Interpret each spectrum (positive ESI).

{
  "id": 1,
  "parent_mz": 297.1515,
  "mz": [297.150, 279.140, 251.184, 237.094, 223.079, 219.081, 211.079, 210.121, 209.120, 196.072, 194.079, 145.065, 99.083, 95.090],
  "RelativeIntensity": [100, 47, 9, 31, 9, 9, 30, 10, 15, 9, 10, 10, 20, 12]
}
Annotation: Best ion formula, uncertain: C19H21O3+. Elutes at 3.8 min.

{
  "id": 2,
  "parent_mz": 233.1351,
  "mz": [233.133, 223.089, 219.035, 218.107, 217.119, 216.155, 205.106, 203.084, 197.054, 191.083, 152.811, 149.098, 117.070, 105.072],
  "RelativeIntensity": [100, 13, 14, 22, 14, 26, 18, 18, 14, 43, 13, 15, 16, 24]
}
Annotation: Best ion formula, uncertain: C18H17+. This spectrum alone may not be enough to confirm it. Elutes at 4.1 min.

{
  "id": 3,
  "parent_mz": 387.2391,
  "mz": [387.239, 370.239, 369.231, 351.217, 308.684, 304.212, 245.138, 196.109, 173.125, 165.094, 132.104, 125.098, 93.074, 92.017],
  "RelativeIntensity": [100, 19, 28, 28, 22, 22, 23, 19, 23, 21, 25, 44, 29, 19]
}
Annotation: Composition C20H35O7+; not identified further. This ion alone may not settle the call. Elutes at 4.2 min.

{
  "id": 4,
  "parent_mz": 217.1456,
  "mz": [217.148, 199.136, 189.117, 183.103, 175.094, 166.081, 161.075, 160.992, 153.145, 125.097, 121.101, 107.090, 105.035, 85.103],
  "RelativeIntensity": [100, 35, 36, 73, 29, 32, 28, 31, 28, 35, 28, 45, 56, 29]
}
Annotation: Best ion formula, uncertain: C11H21O4+. Elutes at 4.3 min.

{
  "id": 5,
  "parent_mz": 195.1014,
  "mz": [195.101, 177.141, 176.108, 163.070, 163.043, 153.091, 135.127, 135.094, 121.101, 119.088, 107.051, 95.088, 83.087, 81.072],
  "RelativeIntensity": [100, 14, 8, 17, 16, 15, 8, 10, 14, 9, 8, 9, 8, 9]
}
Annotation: Best ion formula, uncertain: C11H15O3+. A better scan would help confirm this. Elutes at 3.7 min.

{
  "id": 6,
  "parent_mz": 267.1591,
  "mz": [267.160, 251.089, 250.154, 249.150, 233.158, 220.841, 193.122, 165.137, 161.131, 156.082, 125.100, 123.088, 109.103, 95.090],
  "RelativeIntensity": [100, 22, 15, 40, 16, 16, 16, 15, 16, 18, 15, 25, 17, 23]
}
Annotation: Composition C15H23O4+; not identified further. A better scan would help confirm this. Some main peaks are unassigned, so the spectrum may be mixed. Elutes at 3.6 min.

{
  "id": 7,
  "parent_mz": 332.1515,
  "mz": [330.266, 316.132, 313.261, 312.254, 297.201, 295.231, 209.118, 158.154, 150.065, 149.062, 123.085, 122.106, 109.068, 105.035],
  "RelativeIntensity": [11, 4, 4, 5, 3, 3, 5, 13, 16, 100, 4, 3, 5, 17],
  "ann": ["", "", "", "", "", "", "C12H17O3+", "", "", "C9H9O2+", "", "", "", "C7H5O+"]
}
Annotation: Best ion formula, uncertain: C18H22NO5+. Elutes at 4.0 min.

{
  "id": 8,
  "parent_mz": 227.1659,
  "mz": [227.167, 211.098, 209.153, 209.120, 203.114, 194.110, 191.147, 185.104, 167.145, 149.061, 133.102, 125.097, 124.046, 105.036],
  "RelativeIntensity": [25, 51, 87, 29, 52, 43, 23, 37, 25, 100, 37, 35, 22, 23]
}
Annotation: Best ion formula, uncertain: C13H23O3+. Some main peaks are unassigned, so the spectrum may be mixed. Elutes at 4.2 min.

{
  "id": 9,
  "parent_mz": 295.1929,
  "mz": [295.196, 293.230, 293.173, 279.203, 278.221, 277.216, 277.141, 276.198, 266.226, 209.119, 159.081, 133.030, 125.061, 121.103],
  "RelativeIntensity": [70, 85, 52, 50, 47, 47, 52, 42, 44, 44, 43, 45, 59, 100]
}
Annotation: Best ion formula, uncertain: C17H27O4+. Some main peaks are unassigned, so the spectrum may be mixed. Elutes at 3.8 min.

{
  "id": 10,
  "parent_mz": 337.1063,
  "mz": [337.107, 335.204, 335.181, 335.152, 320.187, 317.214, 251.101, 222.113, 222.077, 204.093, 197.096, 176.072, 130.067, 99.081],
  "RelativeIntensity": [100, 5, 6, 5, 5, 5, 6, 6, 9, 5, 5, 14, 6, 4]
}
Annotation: Composition C18H18NaO5+; not identified further. This ion alone may not settle the call. Elutes at 3.7 min.

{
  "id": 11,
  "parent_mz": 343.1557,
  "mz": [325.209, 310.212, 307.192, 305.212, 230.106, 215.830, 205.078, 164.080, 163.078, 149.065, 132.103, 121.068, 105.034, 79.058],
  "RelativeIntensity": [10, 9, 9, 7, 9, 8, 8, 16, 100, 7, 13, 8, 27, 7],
  "ann": ["", "", "", "", "", "", "", "", "C10H11O2+", "", "", "", "C7H5O+", ""]
}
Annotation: Likely Di(propylene glycol) dibenzoate, CC(COCC(C)OC(=O)c1ccccc1)OC(=O)c1ccccc1 or a close isomer (C20H22O5, [M+H]+). Elutes at 4.3 min.
Candidates for C20H22O5 [M+H]+, with the chance of each: Di(propylene glycol) dibenzoate, CC(COCC(C)OC(=O)c1ccccc1)OC(=O)c1ccccc1 (43%); 2-(2-benzoyloxypropoxy)propyl benzoate, CC(COC(=O)c1ccccc1)OCC(C)OC(=O)c1ccccc1 (6%); 3-(3-benzoyloxypropoxy)propyl benzoate, O=C(OCCCOCCCOC(=O)c1ccccc1)c1ccccc1 (6%); other (45%)

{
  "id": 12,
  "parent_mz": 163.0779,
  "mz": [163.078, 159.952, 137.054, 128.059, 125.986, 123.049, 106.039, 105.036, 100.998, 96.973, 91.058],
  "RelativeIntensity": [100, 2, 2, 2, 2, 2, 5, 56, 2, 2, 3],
  "ann": ["precursor", "", "", "", "", "", "", "C7H5O+", "", "", ""]
}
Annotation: Best ion formula, uncertain: C10H11O2+. A better scan would help confirm this. Elutes at 3.9 min.
Candidates for C10H10O2 [M+H]+, with the chance of each: Benzoylacetone, CC(=O)CC(=O)c1ccccc1 (33%); Allyl benzoate, C=CCOC(=O)c1ccccc1 (14%); other (53%)

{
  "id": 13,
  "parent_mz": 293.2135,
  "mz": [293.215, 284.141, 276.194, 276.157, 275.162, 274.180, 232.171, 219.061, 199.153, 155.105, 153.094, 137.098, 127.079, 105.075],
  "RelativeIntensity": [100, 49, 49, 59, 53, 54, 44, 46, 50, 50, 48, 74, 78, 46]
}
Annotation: Best ion formula, uncertain: C18H29O3+. A better scan would help confirm this. Some main peaks are unassigned, so the spectrum may be mixed. Elutes at 4.0 min.

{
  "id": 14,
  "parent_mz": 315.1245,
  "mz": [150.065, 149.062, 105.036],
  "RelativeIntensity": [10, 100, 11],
  "ann": ["", "C9H9O2+", "C7H5O+"]
}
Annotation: Tentatively Diethylene glycol dibenzoate, O=C(OCCOCCOC(=O)c1ccccc1)c1ccccc1 or a related isomer (C18H18O5, [M+H]+). A better scan would help confirm this. Elutes at 3.9 min.
Candidates for C18H18O5 [M+H]+, with the chance of each: Diethylene glycol dibenzoate, O=C(OCCOCCOC(=O)c1ccccc1)c1ccccc1 (31%); other (69%)

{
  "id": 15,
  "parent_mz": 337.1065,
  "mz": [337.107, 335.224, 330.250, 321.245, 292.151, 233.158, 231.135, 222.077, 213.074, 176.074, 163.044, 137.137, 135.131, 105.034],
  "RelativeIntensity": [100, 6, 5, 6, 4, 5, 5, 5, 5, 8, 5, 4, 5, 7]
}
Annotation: Composition C18H18NaO5+; not identified further. This ion alone may not settle the call. Elutes at 4.2 min.

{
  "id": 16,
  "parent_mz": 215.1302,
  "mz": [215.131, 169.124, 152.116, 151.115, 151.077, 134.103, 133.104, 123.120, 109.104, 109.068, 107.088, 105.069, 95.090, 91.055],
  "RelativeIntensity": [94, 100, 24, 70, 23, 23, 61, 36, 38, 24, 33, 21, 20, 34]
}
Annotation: Best ion formula, uncertain: C11H19O4+. Elutes at 3.8 min.

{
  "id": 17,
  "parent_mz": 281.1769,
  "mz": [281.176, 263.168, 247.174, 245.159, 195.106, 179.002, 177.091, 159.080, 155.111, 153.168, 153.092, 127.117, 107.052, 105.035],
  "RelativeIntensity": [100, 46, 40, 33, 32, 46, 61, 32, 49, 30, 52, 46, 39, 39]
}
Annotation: Best ion formula, uncertain: C16H25O4+. Some main peaks are unassigned, so the spectrum may be mixed. Elutes at 3.8 min.

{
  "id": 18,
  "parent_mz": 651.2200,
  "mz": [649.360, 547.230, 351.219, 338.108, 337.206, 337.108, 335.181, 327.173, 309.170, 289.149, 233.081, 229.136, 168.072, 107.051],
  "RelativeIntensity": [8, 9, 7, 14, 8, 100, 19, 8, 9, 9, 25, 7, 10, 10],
  "ann": ["", "", "", "", "", "", "", "C22H24NaO+", "", "C17H21O4+", "", "", "", "C7H7O+ (piece *C(=O)c1ccccc1)"]
}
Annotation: Likely Diethylene glycol dibenzoate, O=C(OCCOCCOC(=O)c1ccccc1)c1ccccc1 (C18H18O5, [2M+Na]+). This ion alone may not settle the call. Elutes at 3.6 min.

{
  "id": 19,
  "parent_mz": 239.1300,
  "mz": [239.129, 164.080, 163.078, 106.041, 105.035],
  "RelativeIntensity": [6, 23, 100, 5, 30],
  "ann": ["precursor", "", "C10H11O2+", "", "C7H5O+"]
}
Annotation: C13H19O4+; most likely C13H18O4 as [M+H]+. No structure assigned. Likely class: Benzene and substituted derivatives. A better scan would help confirm this. Elutes at 4.0 min.
Candidates for C13H18O4 [M+H]+, with the chance of each: 1-(2-hydroxypropoxy)propan-2-yl benzoate, CC(O)COCC(C)OC(=O)c1ccccc1 (17%); 1-(1-hydroxypropan-2-yloxy)propan-2-yl benzoate, CC(CO)OCC(C)OC(=O)c1ccccc1 (8%); 2-(2-hydroxypropoxy)propyl benzoate, CC(O)COC(C)COC(=O)c1ccccc1 (8%); 3-(3-hydroxypropoxy)propyl benzoate, O=C(OCCCOCCCO)c1ccccc1 (5%); 2-(1-hydroxypropan-2-yloxy)propyl benzoate, CC(CO)OC(C)COC(=O)c1ccccc1 (4%); other (58%)

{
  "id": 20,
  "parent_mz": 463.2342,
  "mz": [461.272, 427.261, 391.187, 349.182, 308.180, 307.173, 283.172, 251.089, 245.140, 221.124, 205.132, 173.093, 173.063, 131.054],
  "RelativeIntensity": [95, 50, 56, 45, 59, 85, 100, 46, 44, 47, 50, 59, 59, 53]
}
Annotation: Best ion formula, uncertain: C25H35O8+. A better scan would help confirm this. Elutes at 3.7 min.

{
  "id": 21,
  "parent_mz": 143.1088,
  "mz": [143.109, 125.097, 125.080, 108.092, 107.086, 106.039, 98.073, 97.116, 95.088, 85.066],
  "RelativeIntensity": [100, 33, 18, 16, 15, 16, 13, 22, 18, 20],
  "ann": ["precursor", "C8H13O+", "", "", "C8H11+", "", "", "", "C7H11+", "C5H9O+"]
}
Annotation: Best ion formula, uncertain: C8H15O2+. Elutes at 4.0 min.

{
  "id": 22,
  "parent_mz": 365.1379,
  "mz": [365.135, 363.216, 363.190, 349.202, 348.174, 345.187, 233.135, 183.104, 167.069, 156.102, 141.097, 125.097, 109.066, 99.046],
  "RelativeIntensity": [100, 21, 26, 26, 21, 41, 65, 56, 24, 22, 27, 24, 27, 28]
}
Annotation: Best ion formula, uncertain: C20H22NaO5+. This ion alone may not settle the call. Elutes at 3.6 min.

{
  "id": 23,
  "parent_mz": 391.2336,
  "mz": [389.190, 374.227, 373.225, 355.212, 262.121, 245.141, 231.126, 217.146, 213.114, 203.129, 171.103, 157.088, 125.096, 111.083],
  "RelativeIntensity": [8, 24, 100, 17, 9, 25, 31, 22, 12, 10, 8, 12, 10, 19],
  "ann": ["", "", "C19H33O7+", "C19H31O6+", "", "C12H21O5+", "C11H19O5+", "C11H21O4+", "C11H17O4+", "C10H19O4+", "C9H15O3+", "C8H13O3+", "C8H13O+", "C7H11O+"]
}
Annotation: Best ion formula, uncertain: C19H35O8+. Elutes at 3.9 min.

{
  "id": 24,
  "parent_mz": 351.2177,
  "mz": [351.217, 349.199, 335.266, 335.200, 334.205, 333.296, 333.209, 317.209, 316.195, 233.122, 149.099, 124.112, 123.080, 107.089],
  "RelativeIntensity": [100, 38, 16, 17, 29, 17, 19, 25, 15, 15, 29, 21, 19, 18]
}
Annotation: Best ion formula, uncertain: C20H31O5+. A better scan would help confirm this. Some main peaks are unassigned, so the spectrum may be mixed. Elutes at 3.9 min.

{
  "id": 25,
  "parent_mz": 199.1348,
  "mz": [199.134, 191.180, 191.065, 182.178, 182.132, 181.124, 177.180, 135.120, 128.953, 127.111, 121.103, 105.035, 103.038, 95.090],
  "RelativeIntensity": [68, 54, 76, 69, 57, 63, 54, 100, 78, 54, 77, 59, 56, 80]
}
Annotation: Best ion formula, uncertain: C11H19O3+. Some main peaks are unassigned, so the spectrum may be mixed. Elutes at 3.9 min.

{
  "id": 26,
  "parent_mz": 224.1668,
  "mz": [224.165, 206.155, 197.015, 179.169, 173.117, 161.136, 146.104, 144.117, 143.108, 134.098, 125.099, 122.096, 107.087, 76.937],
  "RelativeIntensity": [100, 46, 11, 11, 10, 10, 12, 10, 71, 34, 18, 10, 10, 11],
  "ann": ["precursor", "C13H20NO+", "", "", "", "", "", "", "C8H15O2+", "C9H12N+", "", "C8H12N+", "C8H11+", ""]
}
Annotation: Best ion formula, uncertain: C13H22NO2+. Elutes at 4.0 min.

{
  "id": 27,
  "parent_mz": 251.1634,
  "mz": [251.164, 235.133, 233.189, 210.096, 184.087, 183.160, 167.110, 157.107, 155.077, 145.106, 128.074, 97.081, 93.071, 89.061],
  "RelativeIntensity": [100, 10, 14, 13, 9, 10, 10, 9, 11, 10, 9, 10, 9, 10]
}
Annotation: Best ion formula, uncertain: C15H23O3+. A better scan would help confirm this. Elutes at 3.9 min.

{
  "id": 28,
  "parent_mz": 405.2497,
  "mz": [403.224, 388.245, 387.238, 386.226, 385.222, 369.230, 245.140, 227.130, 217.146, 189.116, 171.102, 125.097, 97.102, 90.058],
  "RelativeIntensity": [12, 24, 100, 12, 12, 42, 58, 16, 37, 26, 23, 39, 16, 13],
  "ann": ["", "", "C20H35O7+", "", "", "C20H33O6+", "C12H21O5+", "C12H19O4+", "C11H21O4+", "", "C9H15O3+", "C8H13O+", "C7H13+", ""]
}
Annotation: Best ion formula, uncertain: C20H37O8+. Elutes at 4.2 min.

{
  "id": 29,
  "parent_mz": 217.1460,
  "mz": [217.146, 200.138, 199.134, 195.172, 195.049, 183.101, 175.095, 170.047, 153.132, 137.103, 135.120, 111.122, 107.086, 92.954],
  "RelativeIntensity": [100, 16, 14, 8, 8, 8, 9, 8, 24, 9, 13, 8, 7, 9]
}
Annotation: Best ion formula, uncertain: C11H21O4+. Elutes at 3.9 min.

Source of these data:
Source: Homo sapiens
MS platform: maXis
Preparation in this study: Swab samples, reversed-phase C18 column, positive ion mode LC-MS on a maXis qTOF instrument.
Run details: material: swab, mouth; method: C18 column, positive mode, maXis
Data set: Surferbiome Morocco
Keywords: surferbiome, americangut
